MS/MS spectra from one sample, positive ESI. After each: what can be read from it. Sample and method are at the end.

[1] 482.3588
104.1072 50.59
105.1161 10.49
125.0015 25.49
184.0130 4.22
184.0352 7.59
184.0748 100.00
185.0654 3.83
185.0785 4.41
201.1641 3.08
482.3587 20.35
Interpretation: Ion formula C24H53NO6P+; adduct and structure open. Elutes at 362 s.

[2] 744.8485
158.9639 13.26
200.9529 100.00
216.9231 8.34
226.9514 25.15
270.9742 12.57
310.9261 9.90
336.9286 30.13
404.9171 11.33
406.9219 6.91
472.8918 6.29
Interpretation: Likely salt cluster ion: C8H13O22PNa11+. Confidence 0.62. Elutes at 530 s.

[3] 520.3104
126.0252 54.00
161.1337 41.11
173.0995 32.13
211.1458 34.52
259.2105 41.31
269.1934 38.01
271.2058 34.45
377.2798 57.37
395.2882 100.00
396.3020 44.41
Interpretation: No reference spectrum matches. No confident formula. Elutes at 343 s.

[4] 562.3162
148.0055 100.00 (C4H6NO3S+)
270.0752 8.17
401.2828 4.27
506.3251 4.58
526.2941 43.29
527.3012 15.58
528.3082 52.25
529.3151 9.53
544.3047 7.70 (C29H47NNaO5S+ loss of H2O)
546.3245 6.48
Interpretation: Tentative composition C29H49NNaO6S+. Class: Steroids and steroid derivatives. Confidence 0.67. Elutes at 315 s.
Ranked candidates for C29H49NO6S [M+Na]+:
- CCC1C(=O)C2C3CCC(C(C)CC(C)C(=O)NCCS(=O)(=O)O)C3(C)CCC2C2(C)CCC(O)CC12 0.07
- CC(C=CCC(C)C1CCC2C3C(O)CC4CC(O)CCC4(C)C3CCC12C)C(=O)NCCS(=O)(=O)O (in silico) 0.06
- not listed 0.87

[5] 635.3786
199.0216 10.53
217.0328 8.68
457.3298 27.66
458.3328 7.63
459.2331 3.66
459.3433 100.00 (C27H48NaO4+ loss of C6H8O6)
460.3503 29.83
461.3578 5.01
596.2918 6.40
635.3747 8.34 (C33H56NaO10+ (precursor))
Interpretation: C33H56NaO10+; most likely C33H56O10 as [M+Na]+. No structure assigned. Class: Steroids and steroid derivatives. Confidence 0.90. Elutes at 306 s.
Ranked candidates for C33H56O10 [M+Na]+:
- cholestane-3,7,12,25-tetrol-3-glucuronide, CC(CCCC(C)(C)O)C1CCC2C3C(O)CC4CC(OC5OC(C(=O)O)C(O)C(O)C5O)CCC4(C)C3CC(O)C12C 0.17
- CC(C)CC(CC(C)C1CCC2C3C(O)CC4CC(O)CCC4(C)C3CC(O)C12C)OC1OC(C(=O)O)C(O)C(O)C1O 0.03
- not listed 0.80

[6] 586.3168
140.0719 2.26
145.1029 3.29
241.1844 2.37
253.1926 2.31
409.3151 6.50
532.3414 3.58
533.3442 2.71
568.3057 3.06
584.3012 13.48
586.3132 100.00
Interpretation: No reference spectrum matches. No confident formula. Losses from the precursor: H2O to 568.3057. Small ions: 140.0719 C7H10NO2+. Elutes at 328 s.

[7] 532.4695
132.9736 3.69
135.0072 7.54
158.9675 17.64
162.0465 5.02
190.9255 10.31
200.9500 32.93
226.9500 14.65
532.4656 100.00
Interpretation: Ion formula C32H63NNaO3+; adduct and structure open. Another ion of the same compound would help confirm this. Elutes at 535 s.

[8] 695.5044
146.9851 36.65 (C4H4O4P+)
184.0730 100.00
185.0766 11.50
510.4290 16.78
511.4377 9.10
512.4391 98.58
513.4522 30.44
636.3997 26.29
636.4425 50.88
637.4299 9.51 (C33H63N2NaO6P+ loss of C4H10)
Interpretation: Ion formula C37H73N2NaO6P+; adduct and structure open. Class: Sphingolipids. This scan alone may not settle the call. Confidence 0.92. Elutes at 454 s.

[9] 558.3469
126.0238 32.23
213.1631 42.55 (C16H21+)
215.1795 30.66 (C16H23+)
227.1823 30.49 (C14H27S+)
241.1938 38.31 (C18H25+)
253.1944 37.18 (C19H25+)
255.2127 100.00
365.3152 45.00
379.2985 29.66 (C27H39O+ loss of C2H13NO6S)
504.3138 39.14 (C29H46NO4S+ loss of 3 H2O)
Interpretation: C29H52NO7S+; most likely C29H51NO7S as [M+H]+. No structure assigned. Class: Steroids and steroid derivatives. Confidence 0.72. Elutes at 344 s.
Ranked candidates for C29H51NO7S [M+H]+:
- CC(CCCC(C)C1CCC2C3C(O)CC4CC(O)CCC4(C)C3CC(O)C12C)C(=O)NCCS(=O)(=O)O 0.22
- CC(CCCC(C)C1CCC2C3C(O)CC4CC(O)CC(O)C4(C)C3CCC12C)C(=O)NCCS(=O)(=O)O 0.05
- not listed 0.73

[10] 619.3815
199.0221 41.58
441.3322 100.00
442.3378 30.83
443.3479 98.63 (C27H48NaO3+ loss of C6H8O6)
444.3516 30.93
459.3433 17.05
475.9914 17.66
477.9895 37.82
540.0066 76.32
558.0162 22.74
Interpretation: Tentative composition C33H56NaO9+. Confidence 0.62. Elutes at 346 s.

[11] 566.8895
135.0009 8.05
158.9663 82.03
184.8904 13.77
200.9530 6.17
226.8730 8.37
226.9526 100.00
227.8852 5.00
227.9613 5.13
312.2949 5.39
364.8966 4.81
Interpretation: Likely inorganic or metal-containing ion. Confidence 0.80. Elutes at 541 s.

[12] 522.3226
126.0231 70.51 (C2H8NO3S+)
145.1019 37.45 (C11H13+)
159.1173 36.40 (C12H15+)
161.1318 47.73 (C12H17+)
191.1450 43.02 (C10H23OS+)
213.1634 34.38 (C16H21+)
248.0979 100.00
255.2120 40.21
379.2986 51.07
504.3104 52.49 (C29H46NO4S+ loss of H2O)
Interpretation: Tentative composition C29H48NO5S+. Class: Steroids and steroid derivatives. Confidence 0.61. Elutes at 309 s.

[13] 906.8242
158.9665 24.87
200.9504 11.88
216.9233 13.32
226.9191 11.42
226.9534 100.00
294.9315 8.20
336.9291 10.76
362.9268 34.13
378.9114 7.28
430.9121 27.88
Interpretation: Likely salt cluster ion: C13H13O26Na14+. This scan alone may not settle the call. Confidence 0.88. Elutes at 550 s.

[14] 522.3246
126.0239 81.05
159.1187 77.59 (C9H19S+)
199.1498 73.83
201.1674 59.62 (C12H25S+)
213.1639 75.88 (C16H21+)
227.1806 74.41
248.0982 100.00
255.2083 73.00 (C19H27+)
379.2919 96.39
504.3132 90.82 (C29H46NO4S+ loss of H2O)
Interpretation: Ion formula C29H48NO5S+; adduct and structure open. This scan alone may not settle the call. Confidence 0.93. Elutes at 310 s.

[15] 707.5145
146.9800 11.96
184.0700 27.05
200.9567 9.56
226.9520 7.50
377.2350 8.82
524.4474 100.00
525.4479 39.09
526.4655 10.55
648.4401 16.56 (C35H64NNaO6P+ loss of C3H9N)
649.4659 11.71
Interpretation: Probably SM 33:3;O2, C38H73N2O6P, as [M+Na]+. Confidence 0.87. Elutes at 457 s.

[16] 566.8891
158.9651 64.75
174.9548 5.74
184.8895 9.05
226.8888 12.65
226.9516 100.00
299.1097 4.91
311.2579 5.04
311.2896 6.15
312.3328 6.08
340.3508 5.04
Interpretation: Likely inorganic or metal-containing ion. This scan alone may not settle the call. Confidence 0.77. Elutes at 533 s.

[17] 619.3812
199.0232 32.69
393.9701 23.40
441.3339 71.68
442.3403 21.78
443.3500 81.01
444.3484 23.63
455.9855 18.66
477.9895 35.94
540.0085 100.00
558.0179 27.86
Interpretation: Tentative composition C33H56NaO9+. Some main peaks are unassigned, so the spectrum may be mixed. Elutes at 345 s.

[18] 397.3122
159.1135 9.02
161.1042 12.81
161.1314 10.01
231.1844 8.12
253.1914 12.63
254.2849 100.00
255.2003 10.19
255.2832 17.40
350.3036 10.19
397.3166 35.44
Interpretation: Tentative composition C27H41O2+. This scan alone may not settle the call. Elutes at 370 s.

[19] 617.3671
199.0202 22.49 (C6H8NaO6+)
217.0312 24.52 (C6H10NaO7+)
439.3148 29.49 (C27H44NaO3+ loss of C6H10O6)
440.3205 6.95
441.3342 100.00 (C27H46NaO3+ loss of C6H8O6)
442.3359 31.10
443.3466 24.48 (C27H48NaO3+ loss of C6H6O6)
459.3452 17.75
540.0080 9.09
617.3683 10.24 (C33H54NaO9+ (precursor))
Interpretation: C33H54NaO9+; most likely C33H54O9 as [M+Na]+. No structure assigned. This scan alone may not settle the call. Confidence 0.77. Elutes at 353 s.

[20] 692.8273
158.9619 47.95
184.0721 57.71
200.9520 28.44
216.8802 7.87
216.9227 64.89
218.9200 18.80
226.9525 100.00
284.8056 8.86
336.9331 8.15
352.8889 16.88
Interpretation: Likely inorganic or metal-containing ion. Confidence 0.80. Elutes at 540 s.

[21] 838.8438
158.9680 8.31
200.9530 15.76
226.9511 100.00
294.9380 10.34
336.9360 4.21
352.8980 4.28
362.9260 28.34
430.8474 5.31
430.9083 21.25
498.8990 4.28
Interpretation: Likely salt cluster ion: C12H8O20F6Na11+. Confidence 0.89. Elutes at 558 s.

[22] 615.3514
199.0231 40.36 (C8H7O6+)
201.1686 6.62
217.0320 25.24
439.3177 63.48 (C27H44NaO3+ loss of C6H8O6)
440.3226 21.04
441.3312 100.00 (C27H46NaO3+ loss of C6H6O6)
442.3299 24.04
443.3523 33.96
459.3345 10.58 (C25H47O7+ loss of C8H5NaO2)
576.2664 12.32
Interpretation: C33H52NaO9+; most likely C33H52O9 as [M+Na]+. No structure assigned. This scan alone may not settle the call. Confidence 0.81. Elutes at 344 s.

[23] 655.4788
146.9822 7.46
184.0744 100.00
185.0801 7.65
351.2251 2.19
373.2129 3.26
472.3835 12.21
472.4221 11.22
473.4166 6.84
474.4434 2.57
596.4105 6.12 (C33H59NO6P+ loss of C3H9N)
Interpretation: A weak lead: SM 31:4;O2, C36H67N2O6P, [M+H]+. Confidence 0.51. Elutes at 429 s.

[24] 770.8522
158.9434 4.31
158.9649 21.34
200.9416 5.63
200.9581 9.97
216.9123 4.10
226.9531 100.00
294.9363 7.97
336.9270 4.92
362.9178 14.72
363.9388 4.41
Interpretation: Likely salt cluster ion: C11H7O18F6Na10+. Confidence 0.90. Elutes at 558 s.

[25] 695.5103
146.9807 39.75
510.4286 51.12
511.4268 17.37
512.4431 100.00
513.4505 50.73
634.4207 12.15
635.4171 9.38
636.4304 37.43 (C34H64NNaO6P+ loss of C3H9N)
637.4435 17.21
695.5161 9.22 (C37H73N2NaO6P+ (precursor))
Interpretation: A weak lead: SM 32:2;O2, C37H73N2O6P, [M+Na]+. Confidence 0.58. Elutes at 451 s.

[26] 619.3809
199.0236 32.08 (C8H7O6+)
441.3319 42.29
442.3350 13.88
443.3474 100.00 (C27H48NaO3+ loss of C6H8O6)
444.3524 33.25
461.3588 11.66
477.9869 12.67
540.0096 31.52
558.0214 12.41
619.3793 15.67 (C33H56NaO9+ (precursor))
Interpretation: Tentative composition C33H56NaO9+. Confidence 0.62. Elutes at 340 s.

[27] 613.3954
141.0195 43.43 (C6H5O4+)
147.1180 16.05 (C11H15+)
199.1494 22.99 (C15H19+)
283.2425 17.88 (C21H31+)
309.2574 69.97 (C23H33+)
327.2657 100.00 (C23H35O+)
328.2707 29.83
345.2767 30.49 (C23H37O2+)
383.3319 52.10 (C27H43O+)
399.3239 18.30 (C27H43O2+)
Interpretation: C33H57O10+; most likely C33H56O10 as [M+H]+. No structure assigned. Class: Steroids and steroid derivatives. Confidence 0.78. Elutes at 313 s.

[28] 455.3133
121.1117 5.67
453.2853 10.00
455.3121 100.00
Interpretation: Ion formula C27H44NaO4+; adduct and structure open. Another ion of the same compound would help confirm this. Elutes at 363 s.

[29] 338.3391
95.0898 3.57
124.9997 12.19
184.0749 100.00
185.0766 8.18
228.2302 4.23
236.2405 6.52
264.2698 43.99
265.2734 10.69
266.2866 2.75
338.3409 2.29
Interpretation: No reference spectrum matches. Candidate ion formulas, none certain: C22H44NO+ (score 0.67, explains 56%). If right, neutral C22H43NO, [M+H]+. Assuming C22H44NO+: peaks explained: 264.2698 C18H34N+, 228.2302 C14H30NO+. Elutes at 492 s.

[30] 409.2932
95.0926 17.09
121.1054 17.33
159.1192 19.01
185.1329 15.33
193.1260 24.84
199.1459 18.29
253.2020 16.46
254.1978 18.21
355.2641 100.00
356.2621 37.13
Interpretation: Tentatively cholic acid, CC(CCC(=O)O)C1CCC2C3C(O)CC4CC(O)CCC4(C)C3CC(O)C12C or a related isomer (C24H40O5, [M+H]+). Some main peaks are unassigned, so the spectrum may be mixed. Elutes at 305 s.

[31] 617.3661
199.0199 34.03
217.0348 11.33 (C8H9O7+)
439.3218 21.31
440.3118 10.27
441.3313 100.00 (C29H45O3+ loss of C6H8O6)
442.3351 32.15
443.3493 40.97 (C29H47O3+ loss of C6H6O6)
459.3404 12.30
461.3562 9.24
540.0070 15.25
Interpretation: Tentative composition C35H53O9+. This scan alone may not settle the call. Confidence 0.72. Elutes at 350 s.

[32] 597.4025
141.0202 41.82
189.1646 19.17 (C14H21+)
203.1777 21.12 (C15H23+)
215.1807 33.52 (C16H23+)
257.2246 20.65 (C19H29+)
283.2458 22.19
367.3347 79.64 (C27H43+)
368.3421 24.34
385.3464 100.00 (C27H45O+)
386.3496 29.61
Interpretation: C33H57O9+; most likely C33H56O9 as [M+H]+. No structure assigned. Class: Steroids and steroid derivatives. Confidence 0.84. Elutes at 347 s.

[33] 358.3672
106.0853 13.27 (C4H12NO2+)
116.9887 2.95
149.0694 4.13
190.9571 3.66
214.1987 2.82
270.1178 2.82
297.1120 2.99
340.3598 16.55 (C22H46NO+ loss of H2O)
341.3622 8.12
358.3650 100.00 (C22H48NO2+ (precursor))
Interpretation: Tentative composition C22H48NO2+. This scan alone may not settle the call. Confidence 0.82. Elutes at 368 s.
Ranked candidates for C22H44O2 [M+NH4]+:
- behenic-acid, CCCCCCCCCCCCCCCCCCCCCC(=O)O 0.13
- not listed 0.87

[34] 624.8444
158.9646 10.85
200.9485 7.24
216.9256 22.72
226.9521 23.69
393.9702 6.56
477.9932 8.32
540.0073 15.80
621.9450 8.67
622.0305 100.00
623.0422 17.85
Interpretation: Likely inorganic or metal-containing ion. This scan alone may not settle the call. Confidence 0.78. Elutes at 562 s.

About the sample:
Source given for the study: animalia
Acquired on: maXis
Preparation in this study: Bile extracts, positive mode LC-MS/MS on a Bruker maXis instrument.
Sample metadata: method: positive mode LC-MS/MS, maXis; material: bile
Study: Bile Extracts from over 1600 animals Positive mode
